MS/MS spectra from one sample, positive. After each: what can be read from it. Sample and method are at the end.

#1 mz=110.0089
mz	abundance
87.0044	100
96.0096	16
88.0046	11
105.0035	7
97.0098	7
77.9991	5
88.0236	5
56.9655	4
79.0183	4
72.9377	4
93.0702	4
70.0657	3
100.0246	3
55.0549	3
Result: Probably not a sample metabolite as such: magnesium adduct ion, MgC3H4NO2+. Elutes at 143 s.

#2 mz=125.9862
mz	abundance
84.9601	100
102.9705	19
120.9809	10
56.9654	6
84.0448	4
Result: Probably not a sample metabolite as such: calcium adduct ion, CaC3H4NO2+. Elutes at 144 s.

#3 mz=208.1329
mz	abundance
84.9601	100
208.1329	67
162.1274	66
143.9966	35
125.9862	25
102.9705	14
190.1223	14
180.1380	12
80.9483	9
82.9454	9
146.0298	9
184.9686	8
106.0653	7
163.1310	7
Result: Best ion formula, uncertain: C12H18NO2+. This spectrum alone may not be enough to confirm it. Much of the strong signal is not assigned to this ion. Elutes at 147 s.

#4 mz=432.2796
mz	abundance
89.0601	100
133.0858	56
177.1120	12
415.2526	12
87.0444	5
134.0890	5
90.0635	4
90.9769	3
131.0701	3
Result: [M+NH4]+ of C18H38O10, probably Nonaethylene glycol, OCCOCCOCCOCCOCCOCCOCCOCCOCCO. Elutes at 148 s.
Annotated peaks: m/z 87.0444 C4H7O2+ | m/z 89.0601 C4H9O2+ from *CCOCCO | m/z 133.0858 C6H13O3+ from *CCOCCOCCO | m/z 177.1120 C8H17O4+ from *CCOCCOCCOCCO | m/z 415.2526 C18H39O10+
Ranked candidates for C18H38O10 [M+NH4]+: Nonaethylene glycol, OCCOCCOCCOCCOCCOCCOCCOCCOCCO: 86% | other: 14%

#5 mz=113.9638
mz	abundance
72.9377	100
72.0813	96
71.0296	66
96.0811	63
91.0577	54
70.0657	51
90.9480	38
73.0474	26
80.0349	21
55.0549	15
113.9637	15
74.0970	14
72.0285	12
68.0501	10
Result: Probably not a sample metabolite as such: iron adduct ion, FeC2H4NO+. This scan alone may not settle the call. Elutes at 150 s.

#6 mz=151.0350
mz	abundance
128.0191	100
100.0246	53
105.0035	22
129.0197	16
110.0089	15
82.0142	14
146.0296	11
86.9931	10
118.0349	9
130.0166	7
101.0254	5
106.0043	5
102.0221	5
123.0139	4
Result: Probably not a sample metabolite as such: magnesium adduct ion, MgC5H7N2O2+. Elutes at 152 s.

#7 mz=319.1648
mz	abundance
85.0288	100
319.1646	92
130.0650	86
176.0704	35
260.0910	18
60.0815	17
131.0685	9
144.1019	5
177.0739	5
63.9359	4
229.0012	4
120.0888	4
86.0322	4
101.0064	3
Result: [M+H]+ of C17H22N2O4; best candidate, uncertain: C[N+](C)(C)CC(CC(=O)[O-])OC(=O)Cc1c[nH]c2ccccc12. Elutes at 154 s.
Annotated peaks: m/z 60.0815 C3H10N+ | m/z 85.0288 C4H5O2+ | m/z 130.0650 C9H8N+ | m/z 144.1019 C7H14NO2+ | m/z 176.0704 C10H10NO2+ | m/z 260.0910 C14H14NO4+ | m/z 319.1646 precursor
Ranked candidates for C17H22N2O4 [M+H]+: C[N+](C)(C)CC(CC(=O)[O-])OC(=O)Cc1c[nH]c2ccccc12: 62% | other: 38%

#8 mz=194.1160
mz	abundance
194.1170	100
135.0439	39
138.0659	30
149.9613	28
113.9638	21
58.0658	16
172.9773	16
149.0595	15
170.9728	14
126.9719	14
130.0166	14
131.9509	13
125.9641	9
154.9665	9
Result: Mass differences fit C2H7N to 149.0595. By mass alone: 138.0659 C6H8N3O+. No confident formula. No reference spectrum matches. Elutes at 154 s.

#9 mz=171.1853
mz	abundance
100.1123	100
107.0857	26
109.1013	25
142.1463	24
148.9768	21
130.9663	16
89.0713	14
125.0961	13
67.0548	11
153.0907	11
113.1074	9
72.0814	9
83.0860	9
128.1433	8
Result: Ion C10H23N2+, likely [M+H]+ of C10H22N2; structure open. Elutes at 158 s.
Annotated peaks: m/z 67.0548 C5H7+ | m/z 72.0814 C4H10N+ | m/z 83.0860 C6H11+ | m/z 100.1123 C6H14N+ | m/z 113.1074 C6H13N2+ | m/z 128.1433 C8H18N+

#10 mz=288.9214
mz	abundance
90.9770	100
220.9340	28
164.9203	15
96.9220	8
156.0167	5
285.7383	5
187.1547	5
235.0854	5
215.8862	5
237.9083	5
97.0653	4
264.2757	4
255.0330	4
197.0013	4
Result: Likely inorganic or metal-containing ion. This scan alone may not settle the call. Elutes at 162 s.

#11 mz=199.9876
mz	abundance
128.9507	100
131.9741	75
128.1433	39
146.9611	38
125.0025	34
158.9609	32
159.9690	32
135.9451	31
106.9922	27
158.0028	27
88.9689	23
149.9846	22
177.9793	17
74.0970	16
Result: Likely inorganic or metal-containing ion. Elutes at 162 s.

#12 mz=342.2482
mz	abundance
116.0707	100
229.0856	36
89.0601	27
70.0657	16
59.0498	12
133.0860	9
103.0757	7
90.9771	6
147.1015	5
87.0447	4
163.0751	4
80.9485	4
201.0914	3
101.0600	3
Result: Composition C15H36NO7+; not identified further. This scan alone may not settle the call. Elutes at 163 s.
Annotated peaks: m/z 59.0498 C3H7O+ | m/z 87.0447 C4H7O2+ | m/z 89.0601 C4H9O2+ | m/z 103.0757 C5H11O2+ | m/z 133.0860 C6H13O3+ | m/z 147.1015 C7H15O3+

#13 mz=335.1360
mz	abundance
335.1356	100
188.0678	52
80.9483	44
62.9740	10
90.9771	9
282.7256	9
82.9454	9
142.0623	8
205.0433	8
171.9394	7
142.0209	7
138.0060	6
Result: [M+Na]+ of C18H20N2O3: Phe-Phe, NC(Cc1ccccc1)C(=O)NC(Cc1ccccc1)C(=O)O, or an isomer much like it. Elutes at 165 s.

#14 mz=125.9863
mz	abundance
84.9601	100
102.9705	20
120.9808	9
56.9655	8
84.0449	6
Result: Probably not a sample metabolite as such: calcium adduct ion, CaC3H4NO2+. Elutes at 166 s.

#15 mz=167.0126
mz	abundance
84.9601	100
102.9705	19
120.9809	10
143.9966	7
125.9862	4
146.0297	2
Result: Likely inorganic or metal-containing ion. Elutes at 166 s.

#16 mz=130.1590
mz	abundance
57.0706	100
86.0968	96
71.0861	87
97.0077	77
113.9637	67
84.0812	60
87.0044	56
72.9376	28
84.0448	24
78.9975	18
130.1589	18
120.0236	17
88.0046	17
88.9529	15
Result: Composition C8H20N+; not identified further. Much of the strong signal is not assigned to this ion. Elutes at 167 s.

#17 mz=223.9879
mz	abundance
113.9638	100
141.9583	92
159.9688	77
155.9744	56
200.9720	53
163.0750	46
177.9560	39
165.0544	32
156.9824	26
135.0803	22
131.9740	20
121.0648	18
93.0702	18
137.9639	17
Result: Likely inorganic or metal-containing ion. Elutes at 167 s.

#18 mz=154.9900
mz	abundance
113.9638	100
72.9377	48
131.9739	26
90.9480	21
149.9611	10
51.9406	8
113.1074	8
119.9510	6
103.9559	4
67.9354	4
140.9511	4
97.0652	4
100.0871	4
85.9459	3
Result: Likely inorganic or metal-containing ion. Elutes at 167 s.

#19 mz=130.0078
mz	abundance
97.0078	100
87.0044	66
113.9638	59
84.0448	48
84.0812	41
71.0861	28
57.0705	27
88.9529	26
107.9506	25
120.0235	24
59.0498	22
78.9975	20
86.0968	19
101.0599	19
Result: No confident formula. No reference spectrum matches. Elutes at 168 s.

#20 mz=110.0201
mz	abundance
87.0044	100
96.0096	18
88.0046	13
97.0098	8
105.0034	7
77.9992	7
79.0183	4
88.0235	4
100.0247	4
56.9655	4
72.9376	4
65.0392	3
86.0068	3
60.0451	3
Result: Probably not a sample metabolite as such: magnesium adduct ion, MgC2H4N3O+. This scan alone may not settle the call. Elutes at 169 s.

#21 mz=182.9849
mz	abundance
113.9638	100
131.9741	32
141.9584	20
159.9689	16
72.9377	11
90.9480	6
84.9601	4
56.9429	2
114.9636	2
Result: Likely inorganic or metal-containing ion. Elutes at 171 s.

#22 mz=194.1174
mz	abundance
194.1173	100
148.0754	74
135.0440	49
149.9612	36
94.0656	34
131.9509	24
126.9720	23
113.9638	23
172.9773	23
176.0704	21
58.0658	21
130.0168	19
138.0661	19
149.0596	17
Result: Composition C11H16NO2+; not identified further. This scan alone may not settle the call. Elutes at 175 s.

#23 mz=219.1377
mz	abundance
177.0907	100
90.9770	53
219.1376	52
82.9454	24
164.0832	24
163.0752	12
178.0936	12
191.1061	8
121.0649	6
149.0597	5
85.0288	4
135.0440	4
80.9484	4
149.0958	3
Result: Ion C14H19O2+, likely [M+H]+ of C14H18O2; structure open. Elutes at 175 s.
Annotated peaks: m/z 85.0288 C4H5O2+ | m/z 121.0649 C8H9O+ | m/z 149.0597 C9H9O2+ | m/z 163.0752 C10H11O2+ | m/z 164.0832 C10H12O2+• | m/z 177.0907 C11H13O2+ | m/z 191.1061 C12H15O2+ | m/z 219.1376 precursor
Ranked candidates for C14H18O2 [M+H]+: 2,2,7,7-tetramethyl-3,6-dihydrofuro[3,2-g][1]benzofuran, CC1(C)Cc2ccc3c(c2O1)OC(C)(C)C3: 37% | 2,2-dimethyl-7-(2-methylprop-2-enoxy)-3H-1-benzofuran, C=C(C)COc1cccc2c1OC(C)(C)C2: 16% | 3,8-dimethyl-2,3,4,7,8,9-hexahydropyrano[2,3-g]chromene, CC1COc2cc3c(cc2C1)OCC(C)C3: 6% | other: 41%

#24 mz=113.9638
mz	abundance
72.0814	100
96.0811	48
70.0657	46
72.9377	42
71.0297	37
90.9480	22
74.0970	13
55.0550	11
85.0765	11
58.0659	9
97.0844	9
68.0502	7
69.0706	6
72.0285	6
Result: No confident formula. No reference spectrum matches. Elutes at 176 s.

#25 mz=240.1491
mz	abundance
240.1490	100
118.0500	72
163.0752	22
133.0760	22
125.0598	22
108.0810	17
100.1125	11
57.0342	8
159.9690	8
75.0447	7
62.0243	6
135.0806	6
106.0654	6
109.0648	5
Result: Best ion formula, uncertain: C15H18N3+. Elutes at 177 s.

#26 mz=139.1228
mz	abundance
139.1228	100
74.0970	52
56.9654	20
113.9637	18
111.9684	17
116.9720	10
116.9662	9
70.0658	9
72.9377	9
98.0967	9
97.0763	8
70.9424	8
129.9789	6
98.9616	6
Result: Best ion formula, uncertain: C8H15N2+. This spectrum alone may not be enough to confirm it. Elutes at 177 s.

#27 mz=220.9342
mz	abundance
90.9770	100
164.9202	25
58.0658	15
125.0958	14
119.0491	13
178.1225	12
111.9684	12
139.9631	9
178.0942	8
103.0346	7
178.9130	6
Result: Likely inorganic or metal-containing ion. Elutes at 181 s.

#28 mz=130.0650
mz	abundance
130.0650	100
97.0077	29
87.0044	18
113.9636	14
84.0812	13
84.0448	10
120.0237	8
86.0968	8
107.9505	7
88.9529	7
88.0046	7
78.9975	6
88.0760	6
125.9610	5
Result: Composition C9H8N+; not identified further. May be an in-source fragment. Elutes at 182 s.

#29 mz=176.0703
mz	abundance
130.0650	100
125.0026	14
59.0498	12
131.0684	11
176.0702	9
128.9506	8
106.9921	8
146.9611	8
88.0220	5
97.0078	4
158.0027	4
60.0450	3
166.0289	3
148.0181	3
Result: [M+H]+ of C10H9NO2, probably Indole-3-acetic acid, O=C(O)Cc1c[nH]c2ccccc12. Likely class: Indoles and derivatives. Elutes at 183 s.
Annotated peaks: m/z 130.0650 C9H8N+ indolylmethyl (quinolinium) | m/z 176.0702 precursor
Ranked candidates for C10H9NO2 [M+H]+: Indole-3-acetic acid, O=C(O)Cc1c[nH]c2ccccc12: 81% | other: 19%

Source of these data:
Species: Homo sapiens
MS platform: Q Exactive
Study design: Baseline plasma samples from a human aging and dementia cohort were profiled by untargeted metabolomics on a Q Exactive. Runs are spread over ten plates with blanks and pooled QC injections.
Material: blood plasma
Data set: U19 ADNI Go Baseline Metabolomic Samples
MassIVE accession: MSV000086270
